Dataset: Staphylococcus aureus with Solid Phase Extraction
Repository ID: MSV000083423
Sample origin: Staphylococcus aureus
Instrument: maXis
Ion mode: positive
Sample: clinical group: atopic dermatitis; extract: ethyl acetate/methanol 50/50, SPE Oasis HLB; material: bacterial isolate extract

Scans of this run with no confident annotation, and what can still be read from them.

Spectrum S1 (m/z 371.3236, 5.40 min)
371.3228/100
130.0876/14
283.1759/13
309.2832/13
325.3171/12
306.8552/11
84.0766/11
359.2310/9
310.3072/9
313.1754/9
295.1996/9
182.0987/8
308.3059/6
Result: Best ion formula, uncertain: C21H43N2O3+. This scan alone may not settle the call.

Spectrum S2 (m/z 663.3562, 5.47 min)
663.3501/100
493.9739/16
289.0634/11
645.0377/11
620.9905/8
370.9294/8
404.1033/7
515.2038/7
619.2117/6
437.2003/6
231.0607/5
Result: Composition C30H56NaO14+; not identified further. This ion alone may not settle the call.

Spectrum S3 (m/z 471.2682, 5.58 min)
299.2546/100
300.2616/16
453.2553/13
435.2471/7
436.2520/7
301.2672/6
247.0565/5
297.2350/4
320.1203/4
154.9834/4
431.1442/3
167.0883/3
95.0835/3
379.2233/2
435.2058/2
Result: A weak lead: LPG 15:0, C21H43O9P, [M+H]+.
Annotated peaks: m/z 299.2546 C18H35O3+ (C3H9O6P lost); m/z 435.2471 C21H40O7P+ (2 H2O lost); m/z 453.2553 C21H42O8P+ (H2O lost)
